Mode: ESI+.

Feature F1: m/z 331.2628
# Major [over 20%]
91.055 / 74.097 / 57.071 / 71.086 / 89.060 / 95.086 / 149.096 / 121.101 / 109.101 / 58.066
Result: Likely formula C22H34O2 ([M+H]+, ion C22H35O2+). Estimated probability 0.84. It comes off at 9.7 min.
Peak formulas, by exact mass: 149.096: C10H13O+ | 109.101: C8H13+ | 95.086: C7H11+ | 91.055: C7H7+ | 71.086: C5H11+ | 57.071: C4H9+

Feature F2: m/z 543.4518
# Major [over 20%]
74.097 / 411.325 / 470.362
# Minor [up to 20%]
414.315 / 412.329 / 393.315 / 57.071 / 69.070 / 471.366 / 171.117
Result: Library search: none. No confident formula. Fragments with one fitting formula: 171.117 C13H15+. It comes off at 9.8 min.

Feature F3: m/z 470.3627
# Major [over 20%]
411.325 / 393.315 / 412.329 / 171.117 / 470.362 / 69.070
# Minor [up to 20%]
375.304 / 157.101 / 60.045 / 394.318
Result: Ion formula C30H48NO3+; adduct and structure open. This scan alone may not settle the call. Estimated probability 0.96. It comes off at 9.8 min.
Peak formulas, by exact mass: 470.362: C30H48NO3+ (precursor) | 411.325: C28H43O2+ (C2H5NO lost) | 393.315: C28H41O+ (C2H7NO2 lost) | 375.304: C28H39+ (C2H9NO3 lost) | 171.117: C13H15+ | 157.101: C12H13+ | 69.070: C5H9+ | 60.045: C2H6NO+

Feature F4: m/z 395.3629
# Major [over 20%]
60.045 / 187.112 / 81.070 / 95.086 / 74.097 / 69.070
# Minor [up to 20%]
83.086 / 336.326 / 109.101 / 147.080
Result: Tentative composition C24H47N2O2+. This ion alone may not settle the call. Estimated probability 0.77. It comes off at 9.4 min.
Peak formulas, by exact mass: 336.326: C22H42NO+ (C2H5NO lost) | 187.112: C13H15O+ | 147.080: C10H11O+ | 109.101: C8H13+ | 95.086: C7H11+ | 83.086: C6H11+ | 81.070: C6H9+ | 74.097: C4H12N+ | 69.070: C5H9+ | 60.045: C2H6NO+

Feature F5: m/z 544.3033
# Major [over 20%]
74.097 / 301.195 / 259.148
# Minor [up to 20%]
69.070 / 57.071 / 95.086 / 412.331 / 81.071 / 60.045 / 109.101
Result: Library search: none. No confident formula. Fragments with one fitting formula: 109.101 C8H13+, 95.086 C7H11+. It comes off at 10.0 min.

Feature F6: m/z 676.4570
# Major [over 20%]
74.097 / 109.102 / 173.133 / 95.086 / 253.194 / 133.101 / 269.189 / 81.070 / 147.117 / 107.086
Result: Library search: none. No confident formula. Fragments with one fitting formula: 109.102 C8H13+, 107.086 C8H11+, 95.086 C7H11+, 81.070 C6H9+. It comes off at 9.7 min.

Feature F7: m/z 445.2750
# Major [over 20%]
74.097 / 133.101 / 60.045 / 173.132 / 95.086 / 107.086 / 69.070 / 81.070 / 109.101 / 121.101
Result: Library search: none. No confident formula. Fragments with one fitting formula: 109.101 C8H13+, 107.086 C8H11+, 95.086 C7H11+, 81.070 C6H9+. It comes off at 9.7 min.

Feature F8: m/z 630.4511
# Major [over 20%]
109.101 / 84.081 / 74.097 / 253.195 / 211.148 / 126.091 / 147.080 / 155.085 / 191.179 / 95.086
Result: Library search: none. No confident formula. Fragments with one fitting formula: 155.085 C12H11+, 126.091 C7H12NO+, 109.101 C8H13+, 95.086 C7H11+, 84.081 C5H10N+. Commonly read as 84.081 (lysine or pipecolate immonium), though other structures fit. It comes off at 9.7 min.

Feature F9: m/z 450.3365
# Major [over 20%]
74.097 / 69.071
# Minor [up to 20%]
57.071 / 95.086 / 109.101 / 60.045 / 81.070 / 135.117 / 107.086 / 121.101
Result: Tentative composition C30H44NO2+. This ion alone may not settle the call. Estimated probability 0.81. It comes off at 10.0 min.
Peak formulas, by exact mass: 109.101: C8H13+ | 107.086: C8H11+ | 95.086: C7H11+ | 81.070: C6H9+ | 69.071: C5H9+ | 57.071: C4H9+

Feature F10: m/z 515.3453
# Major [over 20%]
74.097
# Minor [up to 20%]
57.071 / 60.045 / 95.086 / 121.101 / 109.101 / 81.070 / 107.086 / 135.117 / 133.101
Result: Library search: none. No confident formula. Fragments with one fitting formula: 109.101 C8H13+, 107.086 C8H11+, 95.086 C7H11+, 81.070 C6H9+. It comes off at 9.7 min.

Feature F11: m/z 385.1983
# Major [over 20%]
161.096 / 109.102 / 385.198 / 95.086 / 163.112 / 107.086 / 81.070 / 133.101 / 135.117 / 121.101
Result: Tentative composition C21H30NaO5+. Estimated probability 0.65. It comes off at 9.9 min.
Peak formulas, by exact mass: 385.198: C21H30NaO5+ (precursor) | 163.112: C11H15O+ | 161.096: C11H13O+ | 109.102: C8H13+ | 107.086: C8H11+ | 95.086: C7H11+ | 81.070: C6H9+

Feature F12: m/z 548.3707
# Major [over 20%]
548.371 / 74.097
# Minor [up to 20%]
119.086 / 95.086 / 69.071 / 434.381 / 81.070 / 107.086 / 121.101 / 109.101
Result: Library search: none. No confident formula. Fragments with one fitting formula: 119.086 C9H11+, 109.101 C8H13+, 107.086 C8H11+, 95.086 C7H11+. It comes off at 9.9 min.

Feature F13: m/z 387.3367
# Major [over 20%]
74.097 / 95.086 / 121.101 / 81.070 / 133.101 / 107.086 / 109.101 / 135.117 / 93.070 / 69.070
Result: Tentative composition C25H43N2O+. The call may need more than this one scan. Estimated probability 0.53. It comes off at 9.4 min.
Peak formulas, by exact mass: 109.101: C8H13+ | 107.086: C8H11+ | 95.086: C7H11+ | 93.070: C7H9+ | 81.070: C6H9+ | 74.097: C4H12N+ | 69.070: C5H9+

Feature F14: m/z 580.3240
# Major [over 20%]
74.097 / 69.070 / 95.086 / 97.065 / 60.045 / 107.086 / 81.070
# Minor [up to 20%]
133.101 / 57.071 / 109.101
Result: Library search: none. No confident formula. Fragments with one fitting formula: 109.101 C8H13+, 107.086 C8H11+, 97.065 C6H9O+, 95.086 C7H11+, 81.070 C6H9+. It comes off at 9.7 min.

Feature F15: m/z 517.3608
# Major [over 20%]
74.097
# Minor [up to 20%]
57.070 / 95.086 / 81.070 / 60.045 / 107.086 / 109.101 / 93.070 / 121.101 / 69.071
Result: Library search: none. No confident formula. Fragments with one fitting formula: 109.101 C8H13+, 107.086 C8H11+, 95.086 C7H11+, 93.070 C7H9+, 81.070 C6H9+. It comes off at 9.9 min.

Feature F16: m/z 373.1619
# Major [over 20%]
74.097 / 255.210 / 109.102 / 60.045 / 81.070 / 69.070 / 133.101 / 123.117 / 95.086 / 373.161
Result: Tentative composition C19H26NaO6+. Estimated probability 0.50. It comes off at 9.4 min.
Peak formulas, by exact mass: 373.161: C19H26NaO6+ (precursor) | 109.102: C8H13+ | 95.086: C7H11+ | 81.070: C6H9+ | 69.070: C5H9+

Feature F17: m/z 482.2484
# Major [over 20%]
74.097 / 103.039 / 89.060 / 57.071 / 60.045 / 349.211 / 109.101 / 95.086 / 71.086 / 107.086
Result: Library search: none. No confident formula. Fragments with one fitting formula: 109.101 C8H13+, 107.086 C8H11+, 103.039 C4H7O3+, 95.086 C7H11+, 89.060 C4H9O2+. Commonly read as 89.060 (polyethylene glycol unit), though other structures fit. It comes off at 9.7 min.

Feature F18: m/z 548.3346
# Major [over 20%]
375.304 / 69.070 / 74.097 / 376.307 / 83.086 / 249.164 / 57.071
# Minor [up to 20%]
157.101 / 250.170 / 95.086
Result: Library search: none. No confident formula. Fragments with one fitting formula: 157.101 C12H13+, 95.086 C7H11+, 83.086 C6H11+. It comes off at 10.0 min.

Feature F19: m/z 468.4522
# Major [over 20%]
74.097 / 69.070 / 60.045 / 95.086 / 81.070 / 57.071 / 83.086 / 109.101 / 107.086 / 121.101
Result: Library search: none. No confident formula. Fragments with one fitting formula: 109.101 C8H13+, 107.086 C8H11+, 95.086 C7H11+, 83.086 C6H11+, 81.070 C6H9+. It comes off at 9.4 min.

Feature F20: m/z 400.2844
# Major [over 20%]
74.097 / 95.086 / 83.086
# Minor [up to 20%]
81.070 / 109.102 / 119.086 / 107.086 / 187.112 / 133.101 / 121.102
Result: Tentative composition C25H38NO3+. Estimated probability 0.63. It comes off at 9.3 min.
Peak formulas, by exact mass: 187.112: C13H15O+ | 119.086: C9H11+ | 109.102: C8H13+ | 107.086: C8H11+ | 95.086: C7H11+ | 83.086: C6H11+ | 81.070: C6H9+ | 74.097: C4H12N+

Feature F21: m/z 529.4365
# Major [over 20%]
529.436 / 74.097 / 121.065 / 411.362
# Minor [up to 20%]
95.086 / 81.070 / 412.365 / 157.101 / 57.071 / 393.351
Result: Tentative composition C33H57N2O3+. This ion alone may not settle the call. Estimated probability 0.58. It comes off at 9.5 min.
Peak formulas, by exact mass: 529.436: C33H57N2O3+ (precursor) | 411.362: C29H47O+ | 393.351: C29H45+ | 157.101: C12H13+ | 121.065: C8H9O+ | 95.086: C7H11+ | 81.070: C6H9+ | 74.097: C4H12N+ | 57.071: C4H9+

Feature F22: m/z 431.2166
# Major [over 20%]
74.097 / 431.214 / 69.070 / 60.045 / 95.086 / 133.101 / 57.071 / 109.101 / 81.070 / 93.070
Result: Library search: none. No confident formula. Fragments with one fitting formula: 109.101 C8H13+, 95.086 C7H11+, 93.070 C7H9+. It comes off at 9.8 min.

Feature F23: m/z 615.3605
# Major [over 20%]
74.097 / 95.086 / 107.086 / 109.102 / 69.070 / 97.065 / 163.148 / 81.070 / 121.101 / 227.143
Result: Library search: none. No confident formula. Fragments with one fitting formula: 163.148 C12H19+, 109.102 C8H13+, 107.086 C8H11+, 97.065 C6H9O+, 95.086 C7H11+. It comes off at 9.7 min.

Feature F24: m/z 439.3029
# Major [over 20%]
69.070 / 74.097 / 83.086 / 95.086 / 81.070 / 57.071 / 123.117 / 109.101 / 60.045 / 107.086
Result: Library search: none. No confident formula. Fragments with one fitting formula: 109.101 C8H13+, 107.086 C8H11+, 95.086 C7H11+, 83.086 C6H11+. It comes off at 9.5 min.

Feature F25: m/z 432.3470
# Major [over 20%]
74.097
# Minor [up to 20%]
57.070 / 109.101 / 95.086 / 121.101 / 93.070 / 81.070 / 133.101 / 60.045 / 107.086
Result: Tentative composition C27H46NO3+. Estimated probability 0.79. It comes off at 9.4 min.
Peak formulas, by exact mass: 109.101: C8H13+ | 107.086: C8H11+ | 95.086: C7H11+ | 93.070: C7H9+ | 81.070: C6H9+ | 74.097: C4H12N+ | 60.045: C2H6NO+ | 57.070: C4H9+

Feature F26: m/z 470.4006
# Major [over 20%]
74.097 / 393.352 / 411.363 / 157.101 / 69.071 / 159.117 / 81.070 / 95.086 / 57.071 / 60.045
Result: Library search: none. No confident formula. Fragments with one fitting formula: 157.101 C12H13+, 95.086 C7H11+. It comes off at 9.5 min.

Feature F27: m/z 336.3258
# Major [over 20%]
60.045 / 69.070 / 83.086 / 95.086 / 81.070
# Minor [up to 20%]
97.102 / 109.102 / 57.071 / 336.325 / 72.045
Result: Likely formula C22H41NO ([M+H]+, ion C22H42NO+). Estimated probability 0.76. It comes off at 9.5 min.
Peak formulas, by exact mass: 336.325: C22H42NO+ (precursor) | 109.102: C8H13+ | 97.102: C7H13+ | 95.086: C7H11+ | 83.086: C6H11+ | 81.070: C6H9+ | 72.045: C3H6NO+ | 69.070: C5H9+ | 60.045: C2H6NO+ | 57.071: C4H9+

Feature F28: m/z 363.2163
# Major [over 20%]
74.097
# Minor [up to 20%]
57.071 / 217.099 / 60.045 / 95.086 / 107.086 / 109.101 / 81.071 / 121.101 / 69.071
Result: Tentative composition C21H31O5+. Much of the strong signal is not assigned to this ion. It comes off at 9.5 min.

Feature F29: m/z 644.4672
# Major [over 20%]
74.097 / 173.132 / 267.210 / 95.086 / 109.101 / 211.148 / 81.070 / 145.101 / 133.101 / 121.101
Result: Tentative composition C42H62NO4+. Estimated probability 0.77. It comes off at 9.8 min.
Peak formulas, by exact mass: 267.210: C20H27+ | 211.148: C16H19+ | 109.101: C8H13+ | 95.086: C7H11+ | 81.070: C6H9+

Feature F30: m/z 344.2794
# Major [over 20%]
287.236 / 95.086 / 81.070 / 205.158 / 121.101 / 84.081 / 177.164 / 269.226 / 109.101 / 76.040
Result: Ion formula C19H38NO4+; adduct and structure open. Likely class: Carboxylic acids and derivatives. This scan alone may not settle the call. Estimated probability 0.97. It comes off at 9.5 min.
Peak formulas, by exact mass: 177.164: C13H21+ | 109.101: C8H13+ | 95.086: C7H11+ | 84.081: C5H10N+ | 81.070: C6H9+ | 76.040: C2H6NO2+

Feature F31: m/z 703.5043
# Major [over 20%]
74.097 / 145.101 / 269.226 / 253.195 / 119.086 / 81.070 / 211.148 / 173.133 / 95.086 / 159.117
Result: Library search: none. No confident formula. Fragments with one fitting formula: 119.086 C9H11+, 95.086 C7H11+. It comes off at 10.0 min.

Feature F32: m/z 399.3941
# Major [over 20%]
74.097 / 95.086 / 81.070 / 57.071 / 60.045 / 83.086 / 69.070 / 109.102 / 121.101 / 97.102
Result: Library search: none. No confident formula. Fragments with one fitting formula: 109.102 C8H13+, 97.102 C7H13+, 95.086 C7H11+, 83.086 C6H11+, 81.070 C6H9+. It comes off at 9.5 min.

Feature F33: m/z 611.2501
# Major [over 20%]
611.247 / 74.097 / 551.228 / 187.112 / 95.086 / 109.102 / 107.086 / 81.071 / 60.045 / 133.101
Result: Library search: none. No confident formula. Fragments with one fitting formula: 109.102 C8H13+, 107.086 C8H11+, 95.086 C7H11+. It comes off at 9.4 min.

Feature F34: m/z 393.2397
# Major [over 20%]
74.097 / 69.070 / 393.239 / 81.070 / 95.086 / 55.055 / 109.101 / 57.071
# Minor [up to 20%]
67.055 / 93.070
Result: Likely formula C24H34O3 ([M+Na]+, ion C24H34NaO3+). This ion alone may not settle the call. Estimated probability 0.78. It comes off at 9.6 min.
Peak formulas, by exact mass: 393.239: C24H34NaO3+ (precursor) | 109.101: C8H13+ | 95.086: C7H11+ | 93.070: C7H9+ | 81.070: C6H9+ | 69.070: C5H9+ | 67.055: C5H7+ | 57.071: C4H9+ | 55.055: C4H7+

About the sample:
Source given for the study: environmental samples
Mass spectrometer: Q Exactive HF
Preparation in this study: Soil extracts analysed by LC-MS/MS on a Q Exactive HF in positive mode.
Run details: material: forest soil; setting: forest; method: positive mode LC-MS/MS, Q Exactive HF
Study: Tuebingen Forest Soil Meta-Metabolome
